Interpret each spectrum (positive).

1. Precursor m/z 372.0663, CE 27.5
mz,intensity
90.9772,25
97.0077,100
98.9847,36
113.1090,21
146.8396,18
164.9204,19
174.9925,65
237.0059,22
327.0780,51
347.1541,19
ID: Reads as inorganic or metal-containing ion. A better scan would help confirm this. The spectrum may be mixed. Retention 2.3 min.

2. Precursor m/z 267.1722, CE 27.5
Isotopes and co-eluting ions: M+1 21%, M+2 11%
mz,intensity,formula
57.0707,5,C4H9+
80.9486,4,
82.9456,3,
95.0861,4,C7H11+
97.0079,4,
98.9848,100,H4O4P+
116.9951,4,
155.0471,9,C4H12O4P+
159.0420,23,
211.1332,3,
249.1855,6,
267.1743,4,C12H28O4P+ (precursor)
ID: Likely Tributyl phosphate, CCCCOP(=O)(OCCCC)OCCCC or a close isomer (C12H27O4P, [M+H]+). Retention 2.3 min.
Structure candidates for C12H27O4P [M+H]+, most likely first: 40% Tributyl phosphate, CCCCOP(=O)(OCCCC)OCCCC; 4% Triisobutyl phosphate, CC(C)COP(=O)(OCC(C)C)OCC(C)C; 56% none of these

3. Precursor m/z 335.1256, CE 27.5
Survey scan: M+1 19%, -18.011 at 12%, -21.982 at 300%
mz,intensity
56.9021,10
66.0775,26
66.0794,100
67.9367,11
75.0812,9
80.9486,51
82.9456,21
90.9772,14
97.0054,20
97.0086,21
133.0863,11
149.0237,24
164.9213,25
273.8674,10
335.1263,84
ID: The ion is C19H20NaO4+. This ion alone may not settle the call. Some main peaks are unassigned, so the spectrum may be mixed. Retention 2.3 min.

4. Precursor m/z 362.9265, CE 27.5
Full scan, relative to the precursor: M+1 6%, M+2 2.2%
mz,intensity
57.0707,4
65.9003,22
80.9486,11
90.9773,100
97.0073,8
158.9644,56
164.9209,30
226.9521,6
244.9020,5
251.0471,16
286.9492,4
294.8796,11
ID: Reads as inorganic or metal-containing ion. Retention 2.4 min.

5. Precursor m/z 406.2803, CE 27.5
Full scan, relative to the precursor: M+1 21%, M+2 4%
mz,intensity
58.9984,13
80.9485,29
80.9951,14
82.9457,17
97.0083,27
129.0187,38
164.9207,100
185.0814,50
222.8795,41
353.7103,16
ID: Tentative composition C20H40NO7+. Some main peaks are unassigned, so the spectrum may be mixed. Retention 2.4 min.

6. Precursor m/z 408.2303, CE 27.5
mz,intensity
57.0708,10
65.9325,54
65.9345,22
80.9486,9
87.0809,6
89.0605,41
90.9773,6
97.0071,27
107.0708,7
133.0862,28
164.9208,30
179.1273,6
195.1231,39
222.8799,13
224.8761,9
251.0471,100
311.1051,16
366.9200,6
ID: By mass alone: 133.0862 C6H13O3+, 107.0708 C4H11O3+, 87.0809 C5H11O+. Commonly read as 133.0862 (polyethylene glycol unit), though other structures fit. The spectrum may be mixed. Retention 2.4 min.

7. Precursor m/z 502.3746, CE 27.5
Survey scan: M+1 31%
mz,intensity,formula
57.0708,21,C4H9+
71.0863,38,C5H11+
85.1018,35,C6H13+
87.0448,15,C4H7O2+
89.0604,100,
97.0065,31,
121.0652,40,C8H9O+
133.0863,92,
147.0808,9,C10H11O+
149.1173,11,C7H17O3+
164.9211,14,
165.0914,50,C10H13O2+
177.1127,29,
209.1179,22,C12H17O3+
247.2062,22,C17H27O+
291.2325,42,
306.8516,16,
359.2072,25,C18H31O7+
ID: Tentatively CCCCCCCCCc1ccc(OCCOCCOCCOCCOCCOCCO)cc1 or a related isomer (C27H48O7, [M+NH4]+). Likely class: Phenol ethers. Retention 2.4 min.
Structure candidates for C27H48O7 [M+NH4]+, most likely first: 41% CCCCCCCCCc1ccc(OCCOCCOCCOCCOCCOCCO)cc1; 15% CCCCCCC(C)(C)c1ccc(OCCOCCOCCOCCOCCOCCO)cc1; 5% CCCCCCCCCc1ccccc1OCCOCCOCCOCCOCCOCCO; 39% none of these

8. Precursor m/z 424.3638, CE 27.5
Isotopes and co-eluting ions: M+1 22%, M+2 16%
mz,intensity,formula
57.0708,10,C4H9+
71.0863,5,C5H11+
85.1019,6,C6H13+
89.0604,79,
90.9773,13,
97.0079,8,
107.0707,7,C4H11O3+
133.0863,100,
149.1177,12,C7H17O3+
151.0969,10,C6H15O4+
164.9211,4,
177.1125,18,
195.1234,10,C8H19O5+
220.9349,13,
239.1493,63,C10H23O6+
306.8528,9,
ID: Likely Laureth-5, CCCCCCCCCCCCOCCOCCOCCOCCOCCO or a close isomer (C22H46O6, [M+NH4]+). Likely class: Organooxygen compounds. Retention 2.4 min.
Structure candidates for C22H46O6 [M+NH4]+, most likely first: 48% Laureth-5, CCCCCCCCCCCCOCCOCCOCCOCCOCCO; 17% CCCCCCCCCCC(C)OCCOCCOCCOCCOCCO; 9% CCCCCCCCCC(CC)OCCOCCOCCOCCOCCO; 4% CCCCCCCC(CCCC)OCCOCCOCCOCCOCCO; 22% none of these

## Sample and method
Organism: Homo sapiens
Instrument: Thermo Q Exactive Orbitrap
Material: Adipocyte spheroids
Strain: TERT-hWA
Time: day 0
Method: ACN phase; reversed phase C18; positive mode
Treatment: adipogenic differentiation cocktail
Extract: ACN phase
Study: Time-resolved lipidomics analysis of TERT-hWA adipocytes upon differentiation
